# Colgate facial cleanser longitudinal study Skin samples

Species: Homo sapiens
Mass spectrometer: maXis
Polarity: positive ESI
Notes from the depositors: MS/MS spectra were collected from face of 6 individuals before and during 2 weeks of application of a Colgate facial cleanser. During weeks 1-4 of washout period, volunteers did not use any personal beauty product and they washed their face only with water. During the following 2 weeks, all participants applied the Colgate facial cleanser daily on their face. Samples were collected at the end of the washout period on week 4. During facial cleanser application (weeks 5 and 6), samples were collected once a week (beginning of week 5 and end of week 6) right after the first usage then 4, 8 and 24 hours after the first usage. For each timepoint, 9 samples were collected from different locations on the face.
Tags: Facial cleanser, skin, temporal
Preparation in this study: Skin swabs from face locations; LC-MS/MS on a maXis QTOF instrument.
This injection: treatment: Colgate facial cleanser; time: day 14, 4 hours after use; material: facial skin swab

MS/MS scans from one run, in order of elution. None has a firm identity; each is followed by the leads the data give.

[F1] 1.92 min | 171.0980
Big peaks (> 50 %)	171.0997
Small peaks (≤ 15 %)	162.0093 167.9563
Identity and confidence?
Best ion formula, uncertain: C7H16NaO3+. This scan alone may not settle the call.

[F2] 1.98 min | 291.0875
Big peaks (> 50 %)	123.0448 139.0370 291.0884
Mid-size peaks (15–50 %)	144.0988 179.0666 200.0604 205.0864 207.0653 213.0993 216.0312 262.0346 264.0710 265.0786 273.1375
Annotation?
Best ion formula, uncertain: C15H15O6+. Much of the strong signal is not assigned to this ion.

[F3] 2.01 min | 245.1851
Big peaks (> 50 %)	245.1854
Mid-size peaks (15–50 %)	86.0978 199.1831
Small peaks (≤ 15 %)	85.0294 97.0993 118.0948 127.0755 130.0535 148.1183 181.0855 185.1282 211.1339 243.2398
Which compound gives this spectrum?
The ion is C12H25N2O3+. This scan alone may not settle the call.

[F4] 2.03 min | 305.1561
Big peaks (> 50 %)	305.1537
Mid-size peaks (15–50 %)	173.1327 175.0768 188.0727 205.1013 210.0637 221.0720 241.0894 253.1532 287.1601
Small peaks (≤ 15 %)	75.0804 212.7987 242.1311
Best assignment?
Fragments with one fitting formula: 173.1327 C13H17+, 75.0804 C4H11O+.

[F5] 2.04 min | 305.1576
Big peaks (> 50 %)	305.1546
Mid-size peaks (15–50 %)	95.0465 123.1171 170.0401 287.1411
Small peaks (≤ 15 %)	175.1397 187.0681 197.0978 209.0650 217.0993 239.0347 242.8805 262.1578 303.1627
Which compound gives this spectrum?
The ion is C12H26NaO7+. This ion alone may not settle the call.

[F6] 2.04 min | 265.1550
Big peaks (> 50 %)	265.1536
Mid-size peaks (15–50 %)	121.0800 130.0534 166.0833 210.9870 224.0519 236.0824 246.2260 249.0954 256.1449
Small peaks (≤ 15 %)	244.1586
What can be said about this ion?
The ion is C14H21N2O3+. This scan alone may not settle the call.

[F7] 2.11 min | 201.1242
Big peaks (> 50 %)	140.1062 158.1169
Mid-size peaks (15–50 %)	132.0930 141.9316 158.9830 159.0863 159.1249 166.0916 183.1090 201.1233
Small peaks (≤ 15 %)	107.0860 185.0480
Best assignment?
Ion C9H17N2O3+, likely [M+H]+ of C9H16N2O3; structure open. This scan alone may not settle the call.
Peak formulas, by exact mass: 107.0860: C8H11+ loss of CH6N2O3 | 140.1062: C8H14NO+ loss of CH3NO2 | 158.1169: C8H16NO2+ loss of HNCO | 201.1233: C9H17N2O3+ (precursor)

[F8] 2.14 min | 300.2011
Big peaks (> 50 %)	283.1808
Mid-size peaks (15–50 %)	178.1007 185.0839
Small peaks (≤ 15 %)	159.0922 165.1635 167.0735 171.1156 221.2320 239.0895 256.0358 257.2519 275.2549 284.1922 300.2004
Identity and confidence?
The ion is C12H30NO7+. This scan alone may not settle the call. Much of the strong signal is not assigned to this ion.

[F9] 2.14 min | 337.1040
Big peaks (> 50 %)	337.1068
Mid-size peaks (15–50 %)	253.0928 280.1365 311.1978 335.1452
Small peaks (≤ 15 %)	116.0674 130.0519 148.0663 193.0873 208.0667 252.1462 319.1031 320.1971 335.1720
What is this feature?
Best ion formula, uncertain: C18H18NaO5+. This ion alone may not settle the call.

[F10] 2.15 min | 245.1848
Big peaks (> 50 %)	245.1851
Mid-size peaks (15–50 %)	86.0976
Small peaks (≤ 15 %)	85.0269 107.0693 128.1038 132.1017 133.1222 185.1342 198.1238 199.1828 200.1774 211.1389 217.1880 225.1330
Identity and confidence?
Ion C12H25N2O3+, likely [M+H]+ of C12H24N2O3; structure open.

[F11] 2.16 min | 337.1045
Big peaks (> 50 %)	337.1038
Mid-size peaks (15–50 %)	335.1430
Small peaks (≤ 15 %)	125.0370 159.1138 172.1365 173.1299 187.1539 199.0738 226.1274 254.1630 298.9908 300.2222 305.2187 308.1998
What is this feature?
Best ion formula, uncertain: C18H18NaO5+. This ion alone may not settle the call.

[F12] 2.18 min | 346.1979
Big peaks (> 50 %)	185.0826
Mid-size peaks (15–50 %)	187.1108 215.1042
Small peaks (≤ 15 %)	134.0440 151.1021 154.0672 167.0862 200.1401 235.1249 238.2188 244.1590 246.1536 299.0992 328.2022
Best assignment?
Best ion formula, uncertain: C20H28NO4+. This scan alone may not settle the call.
Peak formulas, by exact mass: 134.0440: C4H8NO4+ | 167.0862: C13H11+ | 187.1108: C13H15O+

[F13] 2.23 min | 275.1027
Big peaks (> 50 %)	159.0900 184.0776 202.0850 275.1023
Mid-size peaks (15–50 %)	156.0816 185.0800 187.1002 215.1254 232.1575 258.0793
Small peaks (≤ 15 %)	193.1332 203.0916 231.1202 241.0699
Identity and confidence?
Best ion formula, uncertain: C14H15N2O4+.

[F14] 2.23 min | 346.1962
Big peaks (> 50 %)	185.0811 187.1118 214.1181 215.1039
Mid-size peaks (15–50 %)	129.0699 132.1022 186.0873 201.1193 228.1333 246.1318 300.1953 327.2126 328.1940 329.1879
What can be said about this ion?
Best ion formula, uncertain: C15H28N3O6+.
Peak formulas, by exact mass: 129.0699: C10H9+ | 132.1022: C6H14NO2+ | 185.0811: C9H13O4+ | 186.0873: C7H12N3O3+ | 187.1118: C13H15O+ | 214.1181: C9H16N3O3+ | 215.1039: C9H15N2O4+ | 228.1333: C10H18N3O3+ | 246.1318: C11H20NO5+

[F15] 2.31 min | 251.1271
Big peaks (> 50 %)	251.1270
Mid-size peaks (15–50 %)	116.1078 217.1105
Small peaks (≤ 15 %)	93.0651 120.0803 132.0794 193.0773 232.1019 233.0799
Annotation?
Fragments with one fitting formula: 120.0803 C8H10N+, 116.1078 C6H14NO+. Possible markers: 120.0803 (phenylalanine immonium).
